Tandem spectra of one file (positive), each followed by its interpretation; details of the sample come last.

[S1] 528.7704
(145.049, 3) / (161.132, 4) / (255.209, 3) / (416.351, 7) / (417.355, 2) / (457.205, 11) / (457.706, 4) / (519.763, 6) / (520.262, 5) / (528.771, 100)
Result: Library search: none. No formula scored well. Low-mass fragments fit 161.132 C12H17+. Observed at 3.2 min.

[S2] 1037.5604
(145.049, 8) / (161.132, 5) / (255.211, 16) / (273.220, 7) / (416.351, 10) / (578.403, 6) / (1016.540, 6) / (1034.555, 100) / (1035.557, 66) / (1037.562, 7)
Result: Main product ions: 416.351 C27H46NO2+, 255.211 C19H27+, 145.049 C6H9O4+. Likely formula C49H81NO21 ([M+NH4]+, ion C49H85N2O21+). Observed at 3.5 min.

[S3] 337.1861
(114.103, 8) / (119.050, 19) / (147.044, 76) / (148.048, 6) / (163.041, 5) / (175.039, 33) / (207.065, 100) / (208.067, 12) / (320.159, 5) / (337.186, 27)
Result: Fragment formulas: 207.065 C11H11O4+, 175.039 C10H7O3+, 147.044 C9H7O2+, 119.050 C8H7O+. Tentatively Sinapoylagmatine, COc1cc(C=CC(=O)NCCCCN=C(N)N)cc(OC)c1O (C16H24N4O4, [M+H]+). Class: Cinnamic acids and derivatives. Observed at 2.4 min.
Candidates for C16H24N4O4 [M+H]+, with the chance of each: Sinapoylagmatine, COc1cc(C=CC(=O)NCCCCN=C(N)N)cc(OC)c1O 65% | not listed 35%

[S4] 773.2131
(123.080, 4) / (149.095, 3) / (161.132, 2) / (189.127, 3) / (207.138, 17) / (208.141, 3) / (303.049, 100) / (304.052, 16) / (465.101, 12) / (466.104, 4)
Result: Fragment formulas: 465.101 C21H21O12+, 303.049 C15H11O7+, 207.138 C13H19O2+. [M+H]+ of C33H40O21; a weak lead is CC1OC(OCC2OC(Oc3cc(O)c4c(=O)c(OC5OC(CO)C(O)C(O)C5O)c(-c5ccc(O)c(O)c5)oc4c3)C(O)C(O)C2O)C(O)C(O)C1O or something close to it. Class: Flavonoids. Observed at 2.3 min.

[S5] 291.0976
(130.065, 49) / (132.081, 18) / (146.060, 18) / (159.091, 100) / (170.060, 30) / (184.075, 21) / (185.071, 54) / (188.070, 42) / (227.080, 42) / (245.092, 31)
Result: Fragment formulas: 185.071 C11H9N2O+, 159.091 C10H11N2+. Tentatively Malonyltryptophan, O=C(O)CC(=O)NC(Cc1c[nH]c2ccccc12)C(=O)O (C14H14N2O5, [M+H]+). Class: Carboxylic acids and derivatives. Observed at 2.8 min.
Candidates for C14H14N2O5 [M+H]+, with the chance of each: Malonyltryptophan, O=C(O)CC(=O)NC(Cc1c[nH]c2ccccc12)C(=O)O 67% | not listed 33%

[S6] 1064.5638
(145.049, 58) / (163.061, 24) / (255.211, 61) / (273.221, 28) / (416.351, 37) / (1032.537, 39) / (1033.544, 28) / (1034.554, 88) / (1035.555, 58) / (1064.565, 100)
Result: Main product ions: 1034.554 C50H84NO21+, 1032.537 C50H82NO21+, 416.351 C27H46NO2+, 273.221 C19H29O+, 255.211 C19H27+, 145.049 C6H9O4+. [M+H]+ of C51H85NO22; a weak lead is CC1CCC2(NC1)OC1CC3C4CCC5CC(OC6OC(CO)C(OC7OC(CO)C(O)C(OC8OC(CO)C(O)C(O)C8O)C7OC7OC(CO)C(O)C(O)C7O)C(O)C6O)CCC5(C)C4CCC3(C)C1C2C or something close to it. Class: Steroids and steroid derivatives. Observed at 3.4 min.
Candidates for C51H85NO22 [M+H]+, with the chance of each: CC1CCC2(NC1)OC1CC3C4CCC5CC(OC6OC(CO)C(OC7OC(CO)C(O)C(OC8OC(CO)C(O)C(O)C8O)C7OC7OC(CO)C(O)C(O)C7O)C(O)C6O)CCC5(C)C4CCC3(C)C1C2C 25% | CC1CCC2(NC1)OC1CC3C4CCC5CC(OC6OC(CO)C(OC7OC(CO)C(O)C(OC8OC(CO)C(O)C(O)C8OC8OC(CO)C(O)C(O)C8O)C7O)C(O)C6O)CCC5(C)C4CCC3(C)C1C2C 6% | not listed 69%

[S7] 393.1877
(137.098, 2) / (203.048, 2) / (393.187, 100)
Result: Ion formula probably C19H30NaO7+. A better scan would help confirm this. Observed at 3.0 min.

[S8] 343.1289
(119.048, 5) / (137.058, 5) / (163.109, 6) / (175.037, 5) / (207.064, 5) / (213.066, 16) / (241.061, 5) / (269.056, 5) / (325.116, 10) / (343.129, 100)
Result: Fragment formulas: 325.116 C18H17N2O4+, 213.066 C12H9N2O2+. Ion formula probably C18H19N2O5+. Observed at 2.3 min.

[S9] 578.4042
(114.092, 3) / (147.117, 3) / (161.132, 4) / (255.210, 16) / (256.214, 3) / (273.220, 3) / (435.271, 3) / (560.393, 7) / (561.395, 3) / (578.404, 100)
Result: Peaks explained: 560.393 C33H54NO6+, 255.210 C19H27+. Likely CC1CCC2(NC1)OC1CC3C4CCC5CC(OC6OC(CO)C(O)C(O)C6O)CCC5(C)C4CCC3(C)C1C2C or a close isomer (C33H55NO7, [M+H]+). Class: Steroids and steroid derivatives. Observed at 3.2 min.
Candidates for C33H55NO7 [M+H]+, with the chance of each: CC1CCC2(NC1)OC1CC3C4CCC5CC(OC6OC(CO)C(O)C(O)C6O)CCC5(C)C4CCC3(C)C1C2C 70% | not listed 30%

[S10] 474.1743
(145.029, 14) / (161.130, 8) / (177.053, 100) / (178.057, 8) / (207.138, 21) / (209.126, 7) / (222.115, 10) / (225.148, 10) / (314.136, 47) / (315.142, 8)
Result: Assigned ions: 225.148 C13H21O3+, 207.138 C13H19O2+, 177.053 C10H9O3+, 145.029 C9H5O2+. Ion formula probably C24H28NO9+. Observed at 2.3 min.

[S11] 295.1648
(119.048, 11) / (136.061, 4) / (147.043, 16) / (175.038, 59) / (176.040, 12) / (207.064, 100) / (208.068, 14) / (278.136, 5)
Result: Fragment formulas: 207.064 C11H11O4+, 147.043 C9H7O2+. [M+H]+ of C15H22N2O4, probably Sinapoylputrescine, COc1cc(C=CC(=O)NCCCCN)cc(OC)c1O. Observed at 2.1 min.
Candidates for C15H22N2O4 [M+H]+, with the chance of each: Sinapoylputrescine, COc1cc(C=CC(=O)NCCCCN)cc(OC)c1O 77% | not listed 23%

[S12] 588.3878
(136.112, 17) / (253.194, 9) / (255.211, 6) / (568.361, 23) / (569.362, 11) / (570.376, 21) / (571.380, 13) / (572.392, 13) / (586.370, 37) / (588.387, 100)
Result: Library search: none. Ranked ion formulas (unconfirmed): C32H55NNaO7+ (88% of fragment height). Mass differences fit H2O to 570.376. Low-mass fragments fit 136.112 C9H14N+. Observed at 3.2 min.

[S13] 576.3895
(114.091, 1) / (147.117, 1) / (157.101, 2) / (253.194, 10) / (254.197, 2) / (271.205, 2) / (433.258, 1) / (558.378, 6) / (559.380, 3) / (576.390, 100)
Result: Main product ions: 558.378 C33H52NO6+, 271.205 C19H27O+, 253.194 C19H25+. [M+H]+ of C33H53NO7; a weak lead is 3beta-{O-glucopyranosyloxy}-22alphaN-spirosol-5-ene, CC1CCC2(NC1)OC1CC3C4CC=C5CC(OC6OC(CO)C(O)C(O)C6O)CCC5(C)C4CCC3(C)C1C2C or something close to it. Class: Steroids and steroid derivatives. Observed at 3.4 min.
Candidates for C33H53NO7 [M+H]+, with the chance of each: 3beta-{O-glucopyranosyloxy}-22alphaN-spirosol-5-ene, CC1CCC2(NC1)OC1CC3C4CC=C5CC(OC6OC(CO)C(O)C(O)C6O)CCC5(C)C4CCC3(C)C1C2C 57% | not listed 43%

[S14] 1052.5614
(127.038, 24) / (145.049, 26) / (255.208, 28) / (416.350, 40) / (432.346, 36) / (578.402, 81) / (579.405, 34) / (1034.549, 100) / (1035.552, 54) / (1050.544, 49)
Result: Main product ions: 1034.549 C50H84NO21+, 432.346 C27H46NO3+, 416.350 C27H46NO2+, 145.049 C6H9O4+. Likely CC(CN)CCC1(O)OC2CC3C4CCC5CC(OC6OC(CO)C(OC7OC(CO)C(O)C(OC8OCC(O)C(O)C8O)C7OC7OC(CO)C(O)C(O)C7O)C(O)C6O)CCC5(C)C4CCC3(C)C2C1C or a close isomer (C50H85NO22, [M+H]+). Class: Steroids and steroid derivatives. Observed at 3.2 min.

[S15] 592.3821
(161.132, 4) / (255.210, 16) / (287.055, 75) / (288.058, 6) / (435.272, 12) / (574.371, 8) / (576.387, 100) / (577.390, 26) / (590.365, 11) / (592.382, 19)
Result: Peaks explained: 287.055 C15H11O6+, 255.210 C19H27+. Ion formula probably C33H54NO8+. Observed at 3.0 min.

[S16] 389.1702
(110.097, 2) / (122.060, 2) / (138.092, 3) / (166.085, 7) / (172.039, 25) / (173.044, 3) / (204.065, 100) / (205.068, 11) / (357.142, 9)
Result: Assigned ions: 204.065 C11H10NO3+, 172.039 C10H6NO2+. Likely formula C20H24N2O6 ([M+H]+, ion C20H25N2O6+). Observed at 3.4 min.

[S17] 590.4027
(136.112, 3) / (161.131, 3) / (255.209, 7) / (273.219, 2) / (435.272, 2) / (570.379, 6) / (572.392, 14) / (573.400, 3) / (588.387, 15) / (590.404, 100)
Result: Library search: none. Ranked ion formulas (unconfirmed): C32H57NNaO7+ (81% of fragment height). Top candidate: [M+Na]+ of C32H57NO7. Under C32H57NNaO7+: main product ions: 572.392 C32H55NNaO6+, 273.219 C17H30NaO+, 136.112 C9H14N+. Mass differences fit H2O to 572.392. Observed at 3.3 min.

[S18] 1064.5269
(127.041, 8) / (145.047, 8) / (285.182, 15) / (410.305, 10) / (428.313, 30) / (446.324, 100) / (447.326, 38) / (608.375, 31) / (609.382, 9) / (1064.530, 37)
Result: Likely formula C50H81NO23 ([M+H]+, ion C50H82NO23+). Class: Steroids and steroid derivatives. Observed at 3.1 min.

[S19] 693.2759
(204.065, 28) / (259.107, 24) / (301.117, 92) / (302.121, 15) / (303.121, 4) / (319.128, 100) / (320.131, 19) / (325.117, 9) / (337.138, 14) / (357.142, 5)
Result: Main product ions: 319.128 C16H19N2O5+, 301.117 C16H17N2O4+, 259.107 C14H15N2O3+, 204.065 C11H10NO3+. Ion formula probably C35H41N4O11+. Class: Tetrapyrroles and derivatives. Observed at 3.1 min.

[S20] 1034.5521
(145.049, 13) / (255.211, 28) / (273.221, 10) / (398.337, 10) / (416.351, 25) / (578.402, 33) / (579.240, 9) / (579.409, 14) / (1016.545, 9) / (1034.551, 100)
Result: Assigned ions: 578.402 C33H56NO7+, 416.351 C27H46NO2+, 255.211 C19H27+. Likely Tomatine, CC1CCC2(NC1)OC1CC3C4CCC5CC(OC6OC(CO)C(OC7OC(CO)C(O)C(OC8OCC(O)C(O)C8O)C7OC7OC(CO)C(O)C(O)C7O)C(O)C6O)CCC5(C)C4CCC3(C)C1C2C or a close isomer (C50H83NO21, [M+H]+). Class: Steroids and steroid derivatives. Observed at 3.2 min.
Candidates for C50H83NO21 [M+H]+, with the chance of each: Tomatine, CC1CCC2(NC1)OC1CC3C4CCC5CC(OC6OC(CO)C(OC7OC(CO)C(O)C(OC8OCC(O)C(O)C8O)C7OC7OC(CO)C(O)C(O)C7O)C(O)C6O)CCC5(C)C4CCC3(C)C1C2C 81% | CC1CCC2(NC1)OC1CC3C4CCC5CC(OC6OC(CO)C(OC7OC(CO)C(OC8OCC(O)C(O)C8O)C(O)C7OC7OC(CO)C(O)C(O)C7O)C(O)C6O)CCC5(C)C4CCC3(C)C1C2C 6% | not listed 13%

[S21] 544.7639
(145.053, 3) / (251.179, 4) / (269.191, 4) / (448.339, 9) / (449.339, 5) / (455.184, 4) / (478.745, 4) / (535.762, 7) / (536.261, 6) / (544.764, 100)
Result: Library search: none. No formula scored well. Observed at 2.9 min.

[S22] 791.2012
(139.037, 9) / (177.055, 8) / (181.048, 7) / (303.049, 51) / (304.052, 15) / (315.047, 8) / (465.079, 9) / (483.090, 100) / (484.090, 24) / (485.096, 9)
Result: Fragments: 483.090 C24H19O11+, 303.049 C15H11O7+. Ion formula probably C36H39O20+. Observed at 2.5 min.
Candidates for C36H38O20 [M+H]+, with the chance of each: CC1OC(OCC2OC(Oc3c(-c4ccc(O)c(O)c4)oc4c(C(CC(=O)O)c5ccc(O)c(O)c5)c(O)cc(O)c4c3=O)C(O)C(O)C2O)C(O)C(O)C1O (in silico) 11% | not listed 89%

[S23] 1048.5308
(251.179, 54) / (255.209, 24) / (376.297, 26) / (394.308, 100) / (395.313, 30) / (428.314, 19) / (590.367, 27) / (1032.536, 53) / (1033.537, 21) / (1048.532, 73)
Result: Fragments: 590.367 C33H52NO8+, 394.308 C27H40NO+, 255.209 C19H27+, 251.179 C19H23+. Likely formula C50H81NO22 ([M+H]+, ion C50H82NO22+). Class: Steroids and steroid derivatives. Observed at 3.0 min.

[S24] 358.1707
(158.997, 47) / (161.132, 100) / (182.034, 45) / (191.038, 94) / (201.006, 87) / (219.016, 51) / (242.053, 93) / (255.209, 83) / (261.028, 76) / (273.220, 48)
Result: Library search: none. No formula scored well. Low-mass fragments fit 161.132 C12H17+. Observed at 3.5 min.

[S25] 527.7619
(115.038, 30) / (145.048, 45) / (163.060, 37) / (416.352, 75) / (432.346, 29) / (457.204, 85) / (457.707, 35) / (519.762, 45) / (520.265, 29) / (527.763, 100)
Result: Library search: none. No formula scored well. Observed at 3.2 min.

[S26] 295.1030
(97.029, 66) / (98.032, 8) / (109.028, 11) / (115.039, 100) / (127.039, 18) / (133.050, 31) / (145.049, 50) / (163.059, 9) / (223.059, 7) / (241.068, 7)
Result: Fragments: 145.049 C6H9O4+, 133.050 C5H9O4+, 127.039 C6H7O3+, 115.039 C5H7O3+, 109.028 C6H5O2+, 97.029 C5H5O2+. Likely formula C11H18O9 ([M+H]+, ion C11H19O9+). Observed at 3.4 min.
Candidates for C11H20O10 [M+H-H2O]+, with the chance of each: Vicianose, OC1COC(OCC2OC(O)C(O)C(O)C2O)C(O)C1O 12% | not listed 88%

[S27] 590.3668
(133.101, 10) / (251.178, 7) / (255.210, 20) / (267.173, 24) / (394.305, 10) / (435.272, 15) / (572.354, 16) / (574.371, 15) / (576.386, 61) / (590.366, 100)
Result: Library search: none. No formula scored well. Mass differences fit H2O to 572.354. Low-mass fragments fit 133.101 C10H13+. Observed at 3.1 min.

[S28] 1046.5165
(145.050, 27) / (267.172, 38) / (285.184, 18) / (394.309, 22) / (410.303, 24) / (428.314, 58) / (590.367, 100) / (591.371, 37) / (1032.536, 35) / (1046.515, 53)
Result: Fragments: 590.367 C33H52NO8+, 428.314 C27H42NO3+, 394.309 C27H40NO+, 285.184 C19H25O2+, 267.172 C19H23O+, 145.050 C6H9O4+. Likely formula C50H79NO22 ([M+H]+, ion C50H80NO22+). Class: Steroids and steroid derivatives. Observed at 3.1 min.

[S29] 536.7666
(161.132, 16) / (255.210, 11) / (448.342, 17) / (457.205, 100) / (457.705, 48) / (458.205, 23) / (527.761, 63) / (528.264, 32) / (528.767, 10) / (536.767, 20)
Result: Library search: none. No formula scored well. Low-mass fragments fit 161.132 C12H17+. Observed at 2.9 min.

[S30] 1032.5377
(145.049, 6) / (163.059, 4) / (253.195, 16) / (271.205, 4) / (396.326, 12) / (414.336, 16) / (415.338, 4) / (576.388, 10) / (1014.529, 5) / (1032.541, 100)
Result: Fragment formulas: 576.388 C33H54NO7+, 414.336 C27H44NO2+, 396.326 C27H42NO+, 253.195 C19H25+. Likely Dehydrotomatine, CC1CCC2(NC1)OC1CC3C4CC=C5CC(OC6OC(CO)C(OC7OC(CO)C(O)C(OC8OCC(O)C(O)C8O)C7OC7OC(CO)C(O)C(O)C7O)C(O)C6O)CCC5(C)C4CCC3(C)C1C2C or a close isomer (C50H81NO21, [M+H]+). Class: Steroids and steroid derivatives. Observed at 3.4 min.
Candidates for C50H81NO21 [M+H]+, with the chance of each: Dehydrotomatine, CC1CCC2(NC1)OC1CC3C4CC=C5CC(OC6OC(CO)C(OC7OC(CO)C(O)C(OC8OCC(O)C(O)C8O)C7OC7OC(CO)C(O)C(O)C7O)C(O)C6O)CCC5(C)C4CCC3(C)C1C2C 44% | not listed 56%

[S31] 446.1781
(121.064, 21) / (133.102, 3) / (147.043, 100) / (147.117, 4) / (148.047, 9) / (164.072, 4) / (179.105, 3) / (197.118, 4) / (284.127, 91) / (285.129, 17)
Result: Fragment formulas: 284.127 C17H18NO3+, 147.043 C9H7O2+. [M+H]+ of C23H27NO8; a weak lead is O=C(C=Cc1ccc(OC2OC(CO)C(O)C(O)C2O)cc1)NCCc1ccc(O)cc1 or something close to it. Class: Organooxygen compounds. Observed at 2.6 min.
Candidates for C23H27NO8 [M+H]+, with the chance of each: O=C(C=Cc1ccc(O)cc1)NCCc1ccc(OC2OC(CO)C(O)C(O)C2O)cc1 30% | O=C(C=Cc1ccc(OC2OC(CO)C(O)C(O)C2O)cc1)NCCc1ccc(O)cc1 30% | not listed 40%

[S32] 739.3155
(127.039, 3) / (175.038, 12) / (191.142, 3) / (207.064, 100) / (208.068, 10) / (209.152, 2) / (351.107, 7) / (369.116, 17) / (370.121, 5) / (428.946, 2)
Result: Assigned ions: 369.116 C17H21O9+, 207.064 C11H11O4+. Ion formula probably C36H51O16+. Observed at 3.2 min.

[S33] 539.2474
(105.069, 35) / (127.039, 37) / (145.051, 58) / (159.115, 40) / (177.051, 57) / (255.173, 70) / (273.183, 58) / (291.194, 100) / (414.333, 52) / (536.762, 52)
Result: Fragment formulas: 291.194 C18H27O3+, 273.183 C18H25O2+, 255.173 C18H23O+, 127.039 C6H7O3+, 105.069 C8H9+. Ion formula probably C27H39O11+. Observed at 3.4 min.

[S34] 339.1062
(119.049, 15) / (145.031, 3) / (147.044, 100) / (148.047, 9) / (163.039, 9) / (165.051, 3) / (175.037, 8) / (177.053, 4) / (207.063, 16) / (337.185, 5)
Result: Peaks explained: 163.039 C9H7O3+, 147.044 C9H7O2+, 119.049 C8H7O+. [M+H]+ of C16H18O8; a weak lead is 4-P-Coumaroylquinic acid, O=C(C=Cc1ccc(O)cc1)OC1C(O)CC(O)(C(=O)O)CC1O or something close to it. Observed at 2.4 min.
Candidates for C16H18O8 [M+H]+, with the chance of each: O=C(C=Cc1ccc(O)cc1)OC1CC(O)(C(=O)O)CC(O)C1O 30% | 4-P-Coumaroylquinic acid, O=C(C=Cc1ccc(O)cc1)OC1C(O)CC(O)(C(=O)O)CC1O 12% | not listed 58%

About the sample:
Organism or sample type: Solanum lycopersicum
Mass spectrometer: maXis
Study design: Untargeted LC-MS/MS metabolomics of dissected aerial tissues (leaf, stem, flower, fruit, petiole) of tomato, pepper and Bluewitch nightshade plants, to map metabolite distribution across plant parts for 3D imaging. Tissue types are compared within each species.
Preparation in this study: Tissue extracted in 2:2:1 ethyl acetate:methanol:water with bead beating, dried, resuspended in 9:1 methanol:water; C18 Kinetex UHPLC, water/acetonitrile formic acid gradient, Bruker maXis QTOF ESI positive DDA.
Sample metadata: method: maXis QTOF, C18, positive mode; material: worm-damaged petiole
Study: 3D Nightshade MaXis
